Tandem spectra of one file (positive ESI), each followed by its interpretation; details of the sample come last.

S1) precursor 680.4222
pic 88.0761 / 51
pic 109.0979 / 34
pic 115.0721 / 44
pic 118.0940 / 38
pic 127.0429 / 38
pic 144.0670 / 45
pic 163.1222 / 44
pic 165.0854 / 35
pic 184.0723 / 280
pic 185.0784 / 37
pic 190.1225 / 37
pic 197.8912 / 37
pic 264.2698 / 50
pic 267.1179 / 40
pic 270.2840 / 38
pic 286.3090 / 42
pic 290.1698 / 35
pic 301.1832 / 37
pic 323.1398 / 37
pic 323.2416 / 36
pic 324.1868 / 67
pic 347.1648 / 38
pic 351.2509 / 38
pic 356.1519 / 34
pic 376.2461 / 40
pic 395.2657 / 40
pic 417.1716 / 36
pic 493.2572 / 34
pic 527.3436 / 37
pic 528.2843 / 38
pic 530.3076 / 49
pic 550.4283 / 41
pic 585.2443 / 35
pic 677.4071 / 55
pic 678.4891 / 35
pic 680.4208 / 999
Low-mass fragments fit 163.1222 C10H15N2+, 88.0761 C4H10NO+. RT 517 s.

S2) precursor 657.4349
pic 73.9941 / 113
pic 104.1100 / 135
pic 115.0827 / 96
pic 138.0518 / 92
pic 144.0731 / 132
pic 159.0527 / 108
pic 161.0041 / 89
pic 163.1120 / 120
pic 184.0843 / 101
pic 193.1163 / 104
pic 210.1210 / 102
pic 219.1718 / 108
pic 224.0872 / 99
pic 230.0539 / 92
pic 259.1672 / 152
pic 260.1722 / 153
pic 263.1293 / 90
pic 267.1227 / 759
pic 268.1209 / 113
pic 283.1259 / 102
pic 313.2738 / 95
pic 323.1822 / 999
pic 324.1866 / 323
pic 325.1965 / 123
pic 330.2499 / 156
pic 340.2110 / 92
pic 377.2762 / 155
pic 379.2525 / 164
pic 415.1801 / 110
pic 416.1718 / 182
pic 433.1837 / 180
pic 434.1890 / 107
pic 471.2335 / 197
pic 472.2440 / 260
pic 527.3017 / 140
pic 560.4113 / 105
Ion formula probably C39H61O8+. This scan alone may not settle the call. RT 510 s.

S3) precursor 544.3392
pic 86.0978 / 120
pic 104.1081 / 94
pic 120.9627 / 78
pic 124.9989 / 85 (C2H6O4P+)
pic 125.1033 / 94
pic 147.9836 / 81
pic 151.0828 / 103
pic 161.1252 / 78
pic 175.1489 / 82 (C13H19+)
pic 181.1183 / 78
pic 183.8869 / 96
pic 183.9840 / 99
pic 184.0728 / 999
pic 185.0785 / 147
pic 186.0766 / 81
pic 195.0270 / 105
pic 208.0006 / 111 (C5H7NO6P+)
pic 221.2190 / 81
pic 253.1114 / 90
pic 258.1168 / 99
pic 259.1110 / 84 (C19H15O+)
pic 282.2825 / 79
pic 301.1374 / 91
pic 303.9934 / 84
pic 311.1258 / 100 (C12H24O7P+)
pic 315.2063 / 87 (C17H32O3P+)
pic 317.2282 / 93
pic 330.8969 / 122
pic 335.2284 / 105
pic 342.3041 / 78
pic 359.1518 / 81
pic 485.2613 / 158
pic 515.3344 / 90
pic 526.3377 / 79
pic 542.3065 / 81
pic 542.3713 / 90
Tentatively the lipid LPC 20:4 (C28H50NO7P, [M+H]+). This scan alone may not settle the call. Confidence 0.53. RT 393 s.

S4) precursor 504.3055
pic 89.0596 / 430 (C4H9O2+)
pic 90.0816 / 143
pic 118.0832 / 141
pic 121.0659 / 141
pic 126.1370 / 141
pic 132.0906 / 153
pic 134.0903 / 167
pic 135.0796 / 146 (C9H11O+)
pic 145.9948 / 158
pic 163.0408 / 246
pic 163.1017 / 160
pic 165.0913 / 143 (C10H13O2+)
pic 176.9927 / 160 (C3H7NaO5P+)
pic 184.9936 / 153
pic 195.0014 / 272 (C3H9NaO6P+)
pic 195.2074 / 136
pic 225.1268 / 131 (C16H17O+)
pic 247.2102 / 148
pic 270.2777 / 134 (C17H36NO+)
pic 279.1875 / 175
pic 284.2373 / 165 (C20H30N+)
pic 292.2422 / 139
pic 301.1372 / 143
pic 341.3054 / 442 (C21H41O3+ (C2H7NNaO4P lost))
pic 342.3065 / 139
pic 360.9394 / 134
pic 364.2969 / 172 (C19H43NO3P+ (C4H5NaO4 lost))
pic 419.6750 / 163
pic 433.3035 / 146 (C21H47NaO5P+ (C2HNO2 lost))
pic 440.9505 / 146
pic 443.2478 / 146
pic 444.2589 / 191
pic 461.2615 / 999 (C21H43NaO7P+ (C2H5N lost))
pic 462.2608 / 382 (C20H42NNaO7P+ (C3H6 lost))
pic 467.2141 / 146
pic 467.3946 / 139
Tentatively the lipid LPE 18:0 (C23H48NO7P, [M+Na]+). Confidence 0.58. RT 442 s.

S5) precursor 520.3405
pic 86.0949 / 58
pic 89.0864 / 71
pic 95.0885 / 71
pic 124.9986 / 128 (C2H6O4P+)
pic 135.8432 / 46
pic 136.0796 / 53
pic 137.0390 / 69
pic 146.9794 / 63
pic 150.9656 / 49
pic 164.9297 / 49
pic 173.0244 / 47
pic 184.0728 / 999
pic 185.0803 / 66 (C9H13O4+)
pic 186.1012 / 82
pic 212.2385 / 58
pic 213.0965 / 60
pic 214.8790 / 65
pic 231.1376 / 49 (C15H19O2+)
pic 242.9377 / 44
pic 268.2617 / 54 (C17H34NO+)
pic 269.0664 / 45
pic 307.1311 / 44 (C13H24O6P+)
pic 313.2683 / 60
pic 315.0652 / 49
pic 335.2175 / 53
pic 337.2695 / 45
pic 339.2904 / 153 (C21H39O3+ (C5H12NO4P lost))
pic 351.2844 / 63
pic 353.1460 / 53
pic 361.3023 / 58
pic 373.1141 / 63
pic 402.1841 / 58
pic 429.1842 / 56
pic 430.0041 / 47
pic 437.2021 / 66
pic 520.3424 / 67 (precursor)
Tentatively the lipid LPC 18:2 (C26H50NO7P, [M+H]+). Confidence 0.58. RT 367 s.

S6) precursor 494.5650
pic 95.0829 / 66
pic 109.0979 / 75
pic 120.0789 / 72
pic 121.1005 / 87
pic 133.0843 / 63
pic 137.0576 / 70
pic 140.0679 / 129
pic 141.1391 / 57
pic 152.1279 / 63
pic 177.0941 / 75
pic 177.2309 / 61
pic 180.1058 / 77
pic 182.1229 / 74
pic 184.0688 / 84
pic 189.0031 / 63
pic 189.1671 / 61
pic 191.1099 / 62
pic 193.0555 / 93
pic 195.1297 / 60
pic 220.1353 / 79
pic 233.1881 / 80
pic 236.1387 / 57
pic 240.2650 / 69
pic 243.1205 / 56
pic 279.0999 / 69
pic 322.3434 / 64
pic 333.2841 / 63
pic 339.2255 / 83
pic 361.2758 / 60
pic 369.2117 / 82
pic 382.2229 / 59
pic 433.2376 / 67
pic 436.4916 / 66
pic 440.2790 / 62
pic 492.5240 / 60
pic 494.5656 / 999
Ion formula probably C34H72N+. This scan alone may not settle the call. RT 516 s.

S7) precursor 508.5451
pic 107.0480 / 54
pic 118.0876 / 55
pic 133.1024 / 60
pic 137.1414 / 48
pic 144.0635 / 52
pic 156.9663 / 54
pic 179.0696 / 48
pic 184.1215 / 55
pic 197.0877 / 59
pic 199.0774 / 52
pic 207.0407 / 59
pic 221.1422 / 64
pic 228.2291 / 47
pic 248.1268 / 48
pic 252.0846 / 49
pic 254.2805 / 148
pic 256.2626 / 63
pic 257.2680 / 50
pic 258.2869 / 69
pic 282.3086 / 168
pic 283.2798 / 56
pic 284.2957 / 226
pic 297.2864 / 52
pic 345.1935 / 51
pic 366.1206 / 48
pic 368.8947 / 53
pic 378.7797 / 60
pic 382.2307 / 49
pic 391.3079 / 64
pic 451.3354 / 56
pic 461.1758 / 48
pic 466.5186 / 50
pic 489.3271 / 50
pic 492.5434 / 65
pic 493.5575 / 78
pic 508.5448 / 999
Ion formula probably C34H70NO+. RT 515 s.

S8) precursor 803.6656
pic 95.0829 / 67
pic 104.1069 / 63 (C5H14NO+)
pic 120.0963 / 60
pic 125.0033 / 71
pic 149.1296 / 70
pic 184.0728 / 999
pic 184.1013 / 61
pic 185.0757 / 101
pic 186.0765 / 64
pic 264.2678 / 200 (C18H34N+)
pic 277.2103 / 71 (C13H29N2O4+)
pic 295.2233 / 56
pic 331.0271 / 77
pic 341.2996 / 63
pic 348.8150 / 74
pic 409.3193 / 55
pic 420.2619 / 74
pic 420.3190 / 77
pic 423.9334 / 54
pic 427.2345 / 69
pic 437.2769 / 67
pic 455.1850 / 89
pic 505.3055 / 73
pic 508.4041 / 53
pic 523.3661 / 67
pic 537.2634 / 53
pic 580.3544 / 62
pic 602.5688 / 60
pic 621.5999 / 113 (C44H77O+ (CH15N2O6P lost))
pic 622.6010 / 59
pic 661.6047 / 90
pic 686.4812 / 56
pic 727.5344 / 57
pic 786.6537 / 70
pic 800.6423 / 64
pic 803.6597 / 56 (precursor)
Ion formula probably C45H92N2O7P+. Class: Glycerophospholipids. Confidence 0.75. RT 428 s.

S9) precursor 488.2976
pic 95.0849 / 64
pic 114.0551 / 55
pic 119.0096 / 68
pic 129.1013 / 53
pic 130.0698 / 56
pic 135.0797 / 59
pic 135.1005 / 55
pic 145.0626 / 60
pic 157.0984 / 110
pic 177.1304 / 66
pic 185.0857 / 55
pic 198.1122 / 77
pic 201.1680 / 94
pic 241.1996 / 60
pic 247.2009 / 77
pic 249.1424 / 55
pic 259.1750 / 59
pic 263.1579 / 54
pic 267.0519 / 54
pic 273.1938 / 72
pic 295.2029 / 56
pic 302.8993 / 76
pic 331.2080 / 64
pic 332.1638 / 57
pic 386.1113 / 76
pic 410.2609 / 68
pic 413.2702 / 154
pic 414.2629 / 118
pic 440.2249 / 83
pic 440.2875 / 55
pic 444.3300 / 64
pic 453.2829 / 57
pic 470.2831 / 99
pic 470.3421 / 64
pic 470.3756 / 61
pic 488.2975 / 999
Ion formula probably C26H43NNaO6+. RT 305 s.

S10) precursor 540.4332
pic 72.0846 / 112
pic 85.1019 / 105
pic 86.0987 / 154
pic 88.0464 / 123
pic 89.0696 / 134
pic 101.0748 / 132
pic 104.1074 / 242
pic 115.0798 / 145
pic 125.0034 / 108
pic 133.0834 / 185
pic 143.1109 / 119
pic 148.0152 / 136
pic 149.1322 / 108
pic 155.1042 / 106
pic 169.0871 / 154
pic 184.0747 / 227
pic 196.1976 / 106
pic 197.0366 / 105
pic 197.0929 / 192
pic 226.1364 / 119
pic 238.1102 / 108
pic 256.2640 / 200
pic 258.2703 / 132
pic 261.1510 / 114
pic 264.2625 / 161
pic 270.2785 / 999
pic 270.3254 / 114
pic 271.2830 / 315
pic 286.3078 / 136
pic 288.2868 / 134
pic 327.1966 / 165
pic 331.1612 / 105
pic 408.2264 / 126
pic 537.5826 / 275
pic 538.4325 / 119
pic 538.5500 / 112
Low-mass fragments fit 149.1322 C11H17+, 104.1074 C5H14NO+, 85.1019 C6H13+. RT 506 s.

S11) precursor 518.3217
pic 86.0982 / 85
pic 98.9852 / 54
pic 104.1060 / 264 (C5H14NO+)
pic 111.0374 / 63
pic 125.0003 / 118 (C2H6O4P+)
pic 125.0233 / 99 (C6H5O3+)
pic 135.1143 / 65
pic 147.1047 / 79
pic 165.1263 / 53 (C11H17O+)
pic 166.0600 / 78
pic 184.0737 / 999
pic 193.8656 / 83
pic 212.1689 / 53
pic 222.1276 / 74 (C16H16N+)
pic 227.2046 / 69
pic 242.0338 / 73
pic 248.1362 / 59
pic 249.1549 / 50
pic 258.1136 / 59 (C15H16NO3+)
pic 277.0811 / 74
pic 279.1198 / 95
pic 281.9998 / 56
pic 291.1898 / 54
pic 307.1868 / 60
pic 313.2772 / 106 (C22H35N+•)
pic 321.2023 / 58
pic 333.2042 / 55
pic 339.2854 / 91
pic 363.1749 / 94
pic 366.9501 / 73
pic 367.2396 / 58 (C21H36O3P+ (C5H13NO4 lost))
pic 450.1310 / 71
pic 459.2510 / 145 (C23H40O7P+ (C3H9N lost))
pic 460.2517 / 134
pic 463.1757 / 55
pic 505.2088 / 51
Tentatively the lipid LPC 18:3 (C26H48NO7P, [M+H]+). Confidence 0.58. RT 403 s.

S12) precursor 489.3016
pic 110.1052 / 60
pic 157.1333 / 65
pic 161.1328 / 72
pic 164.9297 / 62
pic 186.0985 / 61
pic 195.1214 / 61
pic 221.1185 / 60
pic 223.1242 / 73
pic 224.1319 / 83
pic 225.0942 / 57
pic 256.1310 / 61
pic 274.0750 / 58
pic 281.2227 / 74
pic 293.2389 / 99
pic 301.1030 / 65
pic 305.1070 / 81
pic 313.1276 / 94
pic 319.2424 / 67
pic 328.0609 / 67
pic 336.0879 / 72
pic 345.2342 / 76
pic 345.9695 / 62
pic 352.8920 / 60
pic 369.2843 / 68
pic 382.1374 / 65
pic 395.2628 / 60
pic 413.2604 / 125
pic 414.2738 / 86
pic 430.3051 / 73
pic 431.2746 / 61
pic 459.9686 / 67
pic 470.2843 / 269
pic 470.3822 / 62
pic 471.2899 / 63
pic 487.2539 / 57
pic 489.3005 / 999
Ion formula probably C26H43NNaO6+. What was isolated is the M+1 isotope of that ion. RT 305 s.

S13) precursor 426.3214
pic 93.0681 / 81
pic 93.9292 / 112
pic 119.0876 / 79
pic 122.0670 / 90
pic 132.0838 / 79
pic 135.1189 / 82
pic 147.1134 / 77
pic 159.1158 / 163 (C12H15+)
pic 172.0925 / 82
pic 173.1319 / 85 (C13H17+)
pic 185.1319 / 130 (C14H17+)
pic 195.1380 / 81 (C12H19O2+)
pic 199.1480 / 115 (C15H19+)
pic 207.1333 / 74
pic 209.1265 / 95
pic 213.1594 / 169
pic 215.1850 / 74
pic 221.1556 / 79
pic 225.0881 / 85
pic 225.1636 / 120 (C17H21+)
pic 229.1984 / 122
pic 238.1713 / 90
pic 239.1745 / 75
pic 241.1933 / 91
pic 245.1548 / 110
pic 254.1978 / 87
pic 261.1862 / 177
pic 292.1132 / 79
pic 294.1006 / 98
pic 309.1409 / 92
pic 325.2263 / 86
pic 337.2468 / 151
pic 355.2627 / 999 (C24H35O2+ (H9NO3 lost))
pic 356.2685 / 283
pic 373.2737 / 91 (C24H37O3+ (2 H2O + NH3 lost))
pic 408.0453 / 81
Likely cholic acid, CC(CCC(=O)O)C1CCC2C3C(O)CC4CC(O)CCC4(C)C3CC(O)C12C or a close isomer (C24H40O5, [M+NH4]+). Confidence 0.89. RT 332 s.
Structure candidates for C24H40O5 [M+NH4]+, most likely first: cholic acid, CC(CCC(=O)O)C1CCC2C3C(O)CC4CC(O)CCC4(C)C3CC(O)C12C (25%) | Muricholic acid, CC(CCC(=O)O)C1CCC2C3C(O)C(O)C4CC(O)CCC4(C)C3CCC12C (15%) | CC(CCC(=O)O)C1CCC2C3C(O)CC4CCC(O)CC4(C)C3CC(O)C12C (5%) | 1,3,12-Trihydroxycholan-24-oic acid, CC(CCC(=O)O)C1CCC2C3CCC4CC(O)CC(O)C4(C)C3CC(O)C12C (4%) | avicholic acid, CC(CCC(=O)O)C1C(O)CC2C3C(O)CC4CC(O)CCC4(C)C3CCC21C (4%) | none of these (47%)

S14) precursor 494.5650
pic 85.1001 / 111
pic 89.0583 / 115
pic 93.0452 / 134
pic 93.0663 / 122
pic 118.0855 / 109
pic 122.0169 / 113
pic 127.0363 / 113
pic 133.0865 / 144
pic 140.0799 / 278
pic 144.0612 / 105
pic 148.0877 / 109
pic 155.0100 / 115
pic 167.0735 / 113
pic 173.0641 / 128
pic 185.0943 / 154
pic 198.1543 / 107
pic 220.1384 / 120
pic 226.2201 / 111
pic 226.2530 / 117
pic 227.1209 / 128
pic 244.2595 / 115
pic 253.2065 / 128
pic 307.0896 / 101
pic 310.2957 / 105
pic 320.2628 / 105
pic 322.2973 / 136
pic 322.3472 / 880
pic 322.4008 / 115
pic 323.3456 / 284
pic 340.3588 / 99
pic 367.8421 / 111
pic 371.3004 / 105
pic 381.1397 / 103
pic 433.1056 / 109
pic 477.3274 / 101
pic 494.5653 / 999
Ion formula probably C34H72N+. This scan alone may not settle the call. Much of the strong signal is not assigned to this ion. RT 503 s.

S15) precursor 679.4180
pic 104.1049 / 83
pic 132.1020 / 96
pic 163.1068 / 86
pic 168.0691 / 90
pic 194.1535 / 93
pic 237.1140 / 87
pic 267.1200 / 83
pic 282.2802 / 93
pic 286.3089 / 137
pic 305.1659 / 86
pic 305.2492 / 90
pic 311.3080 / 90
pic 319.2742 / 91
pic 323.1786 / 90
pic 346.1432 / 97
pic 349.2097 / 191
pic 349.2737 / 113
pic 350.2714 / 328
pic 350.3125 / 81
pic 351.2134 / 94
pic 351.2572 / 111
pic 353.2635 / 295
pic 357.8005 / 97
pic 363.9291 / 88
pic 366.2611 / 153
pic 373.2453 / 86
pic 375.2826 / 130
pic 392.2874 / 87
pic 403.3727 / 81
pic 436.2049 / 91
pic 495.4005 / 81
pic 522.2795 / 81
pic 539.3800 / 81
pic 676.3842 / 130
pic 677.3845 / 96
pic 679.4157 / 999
Ion formula probably C39H60NaO8+. Another ion of the same compound would help confirm this. RT 512 s.

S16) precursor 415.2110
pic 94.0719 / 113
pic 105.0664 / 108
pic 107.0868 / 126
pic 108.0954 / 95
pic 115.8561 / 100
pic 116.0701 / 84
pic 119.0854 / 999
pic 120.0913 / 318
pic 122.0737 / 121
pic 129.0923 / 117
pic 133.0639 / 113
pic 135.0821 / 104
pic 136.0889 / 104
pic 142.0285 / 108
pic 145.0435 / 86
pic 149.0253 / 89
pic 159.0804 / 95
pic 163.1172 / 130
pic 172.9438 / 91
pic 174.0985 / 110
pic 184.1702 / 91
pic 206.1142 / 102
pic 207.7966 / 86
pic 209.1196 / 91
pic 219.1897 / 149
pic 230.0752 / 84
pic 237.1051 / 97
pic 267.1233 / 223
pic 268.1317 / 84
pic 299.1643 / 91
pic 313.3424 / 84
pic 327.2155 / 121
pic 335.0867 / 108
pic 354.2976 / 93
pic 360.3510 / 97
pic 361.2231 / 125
Ion formula probably C24H31O6+. RT 356 s.

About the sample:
Organism listed for the study: Pseudomonas aeruginosa group
Acquired on: maXis
Run details: setting: pH 5; material: sputum culture in artificial CF medium; health: cystic fibrosis
Data set: WinCF pH Experiments
